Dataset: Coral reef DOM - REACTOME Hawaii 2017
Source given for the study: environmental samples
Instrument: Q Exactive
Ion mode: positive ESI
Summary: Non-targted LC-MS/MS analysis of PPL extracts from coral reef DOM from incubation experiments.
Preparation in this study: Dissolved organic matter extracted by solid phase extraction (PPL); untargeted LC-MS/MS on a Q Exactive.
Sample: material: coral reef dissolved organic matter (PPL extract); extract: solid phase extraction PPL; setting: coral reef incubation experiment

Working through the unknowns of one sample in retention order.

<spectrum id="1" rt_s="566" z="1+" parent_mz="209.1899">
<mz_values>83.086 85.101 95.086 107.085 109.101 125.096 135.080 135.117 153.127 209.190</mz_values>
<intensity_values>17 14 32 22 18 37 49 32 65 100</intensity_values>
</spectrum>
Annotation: Fragments with one fitting formula: 153.127 C10H17O+, 135.117 C10H15+, 125.096 C8H13O+, 109.101 C8H13+, 107.085 C8H11+, 95.086 C7H11+, 85.101 C6H13+, 83.086 C6H11+. No confident formula. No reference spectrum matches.

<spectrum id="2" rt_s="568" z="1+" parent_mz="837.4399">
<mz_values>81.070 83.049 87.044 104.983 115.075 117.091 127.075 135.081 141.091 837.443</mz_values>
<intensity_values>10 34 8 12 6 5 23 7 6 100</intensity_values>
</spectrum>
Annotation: Fragments with one fitting formula: 141.091 C8H13O2+, 135.081 C9H11O+, 127.075 C7H11O2+, 117.091 C6H13O2+, 115.075 C6H11O2+, 87.044 C4H7O2+, 83.049 C5H7O+, 81.070 C6H9+. No confident formula. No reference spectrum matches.

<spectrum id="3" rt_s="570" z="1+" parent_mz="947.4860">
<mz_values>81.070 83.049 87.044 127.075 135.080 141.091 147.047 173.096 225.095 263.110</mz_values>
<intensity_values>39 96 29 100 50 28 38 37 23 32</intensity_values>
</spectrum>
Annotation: Fragments with one fitting formula: 141.091 C8H13O2+, 135.080 C9H11O+, 127.075 C7H11O2+, 87.044 C4H7O2+, 83.049 C5H7O+, 81.070 C6H9+. No confident formula. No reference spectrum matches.

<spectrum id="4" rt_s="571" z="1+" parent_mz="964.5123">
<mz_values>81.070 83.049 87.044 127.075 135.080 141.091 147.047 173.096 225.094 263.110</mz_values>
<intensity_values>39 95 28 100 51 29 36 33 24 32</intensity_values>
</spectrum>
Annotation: Fragments with one fitting formula: 141.091 C8H13O2+, 135.080 C9H11O+, 127.075 C7H11O2+, 87.044 C4H7O2+, 83.049 C5H7O+, 81.070 C6H9+. No confident formula. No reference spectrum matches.

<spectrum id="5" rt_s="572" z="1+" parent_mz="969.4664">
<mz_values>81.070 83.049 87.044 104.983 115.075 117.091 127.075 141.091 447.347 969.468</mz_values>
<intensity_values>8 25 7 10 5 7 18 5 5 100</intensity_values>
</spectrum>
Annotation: Fragments with one fitting formula: 141.091 C8H13O2+, 127.075 C7H11O2+, 117.091 C6H13O2+, 115.075 C6H11O2+, 87.044 C4H7O2+, 83.049 C5H7O+, 81.070 C6H9+. No confident formula. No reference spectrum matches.

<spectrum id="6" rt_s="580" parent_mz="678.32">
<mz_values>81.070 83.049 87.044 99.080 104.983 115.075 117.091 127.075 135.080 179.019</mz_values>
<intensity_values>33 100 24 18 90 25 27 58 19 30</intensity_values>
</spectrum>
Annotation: Fragments with one fitting formula: 135.080 C9H11O+, 127.075 C7H11O2+, 117.091 C6H13O2+, 115.075 C6H11O2+, 99.080 C6H11O+, 87.044 C4H7O2+, 83.049 C5H7O+, 81.070 C6H9+. No confident formula. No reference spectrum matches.

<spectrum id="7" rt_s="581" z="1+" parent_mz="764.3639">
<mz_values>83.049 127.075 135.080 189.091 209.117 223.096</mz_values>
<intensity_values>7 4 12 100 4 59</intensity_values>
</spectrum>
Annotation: Fragments with one fitting formula: 135.080 C9H11O+, 83.049 C5H7O+. No confident formula. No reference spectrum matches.

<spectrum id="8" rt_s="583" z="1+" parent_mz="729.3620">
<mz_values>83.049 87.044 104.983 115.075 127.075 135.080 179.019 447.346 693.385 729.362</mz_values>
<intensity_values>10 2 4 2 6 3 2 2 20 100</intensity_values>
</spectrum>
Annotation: Fragments with one fitting formula: 135.080 C9H11O+, 127.075 C7H11O2+, 115.075 C6H11O2+, 87.044 C4H7O2+, 83.049 C5H7O+. No confident formula. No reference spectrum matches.

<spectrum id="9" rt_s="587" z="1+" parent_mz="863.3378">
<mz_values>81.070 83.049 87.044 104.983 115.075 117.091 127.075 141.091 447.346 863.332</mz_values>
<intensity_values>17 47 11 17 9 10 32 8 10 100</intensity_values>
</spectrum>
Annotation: Fragments with one fitting formula: 127.075 C7H11O2+, 115.075 C6H11O2+, 87.044 C4H7O2+, 83.049 C5H7O+, 81.070 C6H9+. No confident formula. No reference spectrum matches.

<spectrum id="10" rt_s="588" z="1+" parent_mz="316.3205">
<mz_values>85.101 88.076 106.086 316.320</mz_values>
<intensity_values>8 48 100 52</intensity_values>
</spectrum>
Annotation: Fragments with one fitting formula: 106.086 C4H12NO2+, 88.076 C4H10NO+, 85.101 C6H13+. No confident formula. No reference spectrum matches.

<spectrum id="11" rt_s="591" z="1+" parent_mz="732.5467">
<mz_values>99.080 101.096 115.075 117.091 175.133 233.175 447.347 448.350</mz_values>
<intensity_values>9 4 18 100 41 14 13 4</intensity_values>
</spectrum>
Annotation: Fragments with one fitting formula: 117.091 C6H13O2+, 115.075 C6H11O2+, 99.080 C6H11O+. No confident formula. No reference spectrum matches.

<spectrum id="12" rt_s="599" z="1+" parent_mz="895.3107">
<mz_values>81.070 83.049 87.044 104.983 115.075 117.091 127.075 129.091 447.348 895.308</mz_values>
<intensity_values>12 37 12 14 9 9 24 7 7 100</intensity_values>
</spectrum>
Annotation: Fragments with one fitting formula: 129.091 C7H13O2+, 127.075 C7H11O2+, 115.075 C6H11O2+, 87.044 C4H7O2+, 83.049 C5H7O+, 81.070 C6H9+. No confident formula. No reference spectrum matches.

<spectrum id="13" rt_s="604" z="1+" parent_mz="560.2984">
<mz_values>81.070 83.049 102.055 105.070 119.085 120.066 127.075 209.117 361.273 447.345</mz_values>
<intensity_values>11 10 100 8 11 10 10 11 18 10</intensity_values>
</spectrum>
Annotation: Fragments with one fitting formula: 120.066 C4H10NO3+, 119.085 C9H11+, 105.070 C8H9+, 102.055 C4H8NO2+, 83.049 C5H7O+, 81.070 C6H9+. No confident formula. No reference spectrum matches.

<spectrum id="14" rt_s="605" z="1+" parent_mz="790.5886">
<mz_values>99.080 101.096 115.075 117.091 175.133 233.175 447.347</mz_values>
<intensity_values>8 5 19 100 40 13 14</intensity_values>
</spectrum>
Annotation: Fragments with one fitting formula: 117.091 C6H13O2+, 115.075 C6H11O2+, 101.096 C6H13O+, 99.080 C6H11O+. No confident formula. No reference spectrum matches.

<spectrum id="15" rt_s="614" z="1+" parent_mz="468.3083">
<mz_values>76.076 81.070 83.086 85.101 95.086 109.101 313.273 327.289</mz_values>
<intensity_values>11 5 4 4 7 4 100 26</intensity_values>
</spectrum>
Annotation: Fragments with one fitting formula: 95.086 C7H11+, 76.076 C3H10NO+. No confident formula. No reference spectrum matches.

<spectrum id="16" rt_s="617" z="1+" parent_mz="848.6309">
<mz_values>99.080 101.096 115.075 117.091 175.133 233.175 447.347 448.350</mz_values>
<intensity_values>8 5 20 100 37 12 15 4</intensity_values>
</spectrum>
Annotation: Fragments with one fitting formula: 117.091 C6H13O2+, 115.075 C6H11O2+, 101.096 C6H13O+, 99.080 C6H11O+. No confident formula. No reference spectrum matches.

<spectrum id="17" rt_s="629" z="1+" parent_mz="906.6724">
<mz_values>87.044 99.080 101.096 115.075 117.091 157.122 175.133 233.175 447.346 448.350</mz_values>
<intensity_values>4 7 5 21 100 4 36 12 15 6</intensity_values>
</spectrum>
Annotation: Fragments with one fitting formula: 117.091 C6H13O2+, 115.075 C6H11O2+, 99.080 C6H11O+. No confident formula. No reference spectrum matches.

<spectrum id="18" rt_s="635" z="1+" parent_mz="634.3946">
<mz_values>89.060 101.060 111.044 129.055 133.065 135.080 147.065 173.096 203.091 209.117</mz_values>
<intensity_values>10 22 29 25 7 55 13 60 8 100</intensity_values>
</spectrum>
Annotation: Fragments with one fitting formula: 147.065 C6H11O4+, 135.080 C9H11O+, 129.055 C6H9O3+, 111.044 C6H7O2+, 101.060 C5H9O2+, 89.060 C4H9O2+. No confident formula. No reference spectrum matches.

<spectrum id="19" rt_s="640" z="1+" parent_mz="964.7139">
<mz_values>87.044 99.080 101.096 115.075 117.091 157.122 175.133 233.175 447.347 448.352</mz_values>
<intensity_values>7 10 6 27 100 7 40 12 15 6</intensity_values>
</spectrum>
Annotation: Fragments with one fitting formula: 117.091 C6H13O2+, 115.075 C6H11O2+, 101.096 C6H13O+, 99.080 C6H11O+, 87.044 C4H7O2+. No confident formula. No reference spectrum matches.

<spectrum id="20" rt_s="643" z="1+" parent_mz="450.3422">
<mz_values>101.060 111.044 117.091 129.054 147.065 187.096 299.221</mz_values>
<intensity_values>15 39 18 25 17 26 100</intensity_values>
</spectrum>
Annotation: Fragments with one fitting formula: 129.054 C6H9O3+, 117.091 C6H13O2+, 111.044 C6H7O2+, 101.060 C5H9O2+. No confident formula. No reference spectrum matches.

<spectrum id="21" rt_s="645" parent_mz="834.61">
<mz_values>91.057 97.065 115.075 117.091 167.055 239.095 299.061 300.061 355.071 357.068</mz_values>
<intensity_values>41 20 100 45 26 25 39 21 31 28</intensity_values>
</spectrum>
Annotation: Fragments with one fitting formula: 117.091 C6H13O2+, 115.075 C6H11O2+, 97.065 C6H9O+. No confident formula. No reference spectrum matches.

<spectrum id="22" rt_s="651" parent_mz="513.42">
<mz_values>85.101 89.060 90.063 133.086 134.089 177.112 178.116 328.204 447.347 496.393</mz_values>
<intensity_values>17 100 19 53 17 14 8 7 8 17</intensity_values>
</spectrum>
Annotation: Fragments with one fitting formula: 133.086 C6H13O3+, 89.060 C4H9O2+, 85.101 C6H13+. No confident formula. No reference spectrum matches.

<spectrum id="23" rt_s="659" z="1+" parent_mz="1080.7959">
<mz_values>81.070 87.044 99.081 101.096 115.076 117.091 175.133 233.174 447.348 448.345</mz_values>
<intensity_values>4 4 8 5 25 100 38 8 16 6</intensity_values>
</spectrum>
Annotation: Fragments with one fitting formula: 117.091 C6H13O2+, 115.076 C6H11O2+, 99.081 C6H11O+. No confident formula. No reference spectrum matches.

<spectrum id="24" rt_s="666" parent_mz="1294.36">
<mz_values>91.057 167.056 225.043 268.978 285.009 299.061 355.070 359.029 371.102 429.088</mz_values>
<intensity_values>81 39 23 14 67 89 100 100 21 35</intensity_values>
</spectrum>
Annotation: Likely siloxane background ion. Confidence 0.95.

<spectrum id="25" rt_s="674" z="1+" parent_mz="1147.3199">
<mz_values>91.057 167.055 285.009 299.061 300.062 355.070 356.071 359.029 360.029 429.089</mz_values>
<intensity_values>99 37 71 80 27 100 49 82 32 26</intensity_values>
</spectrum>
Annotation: Likely siloxane background ion. Confidence 0.95.

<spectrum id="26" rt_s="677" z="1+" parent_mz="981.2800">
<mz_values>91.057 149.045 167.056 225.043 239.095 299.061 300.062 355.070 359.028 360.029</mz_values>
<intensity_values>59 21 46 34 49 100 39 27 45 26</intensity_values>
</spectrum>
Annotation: Likely siloxane background ion. Confidence 0.95.

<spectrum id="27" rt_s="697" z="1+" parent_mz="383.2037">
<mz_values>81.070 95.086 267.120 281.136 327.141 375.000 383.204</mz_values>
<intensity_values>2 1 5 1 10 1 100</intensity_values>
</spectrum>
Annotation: Fragments with one fitting formula: 95.086 C7H11+, 81.070 C6H9+. No confident formula. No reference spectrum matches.

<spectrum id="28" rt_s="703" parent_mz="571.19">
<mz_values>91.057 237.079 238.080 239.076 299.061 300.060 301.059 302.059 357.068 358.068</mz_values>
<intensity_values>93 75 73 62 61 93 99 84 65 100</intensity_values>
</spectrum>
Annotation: No confident formula. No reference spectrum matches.

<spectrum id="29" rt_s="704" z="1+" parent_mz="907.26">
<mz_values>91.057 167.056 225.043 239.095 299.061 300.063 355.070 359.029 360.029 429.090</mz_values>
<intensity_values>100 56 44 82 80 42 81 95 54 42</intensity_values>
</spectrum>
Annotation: Likely siloxane background ion. Confidence 0.95.

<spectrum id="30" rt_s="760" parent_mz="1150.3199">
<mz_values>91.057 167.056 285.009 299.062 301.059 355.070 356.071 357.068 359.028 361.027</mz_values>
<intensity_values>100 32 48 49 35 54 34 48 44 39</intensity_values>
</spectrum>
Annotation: Likely siloxane background ion. Confidence 0.95.
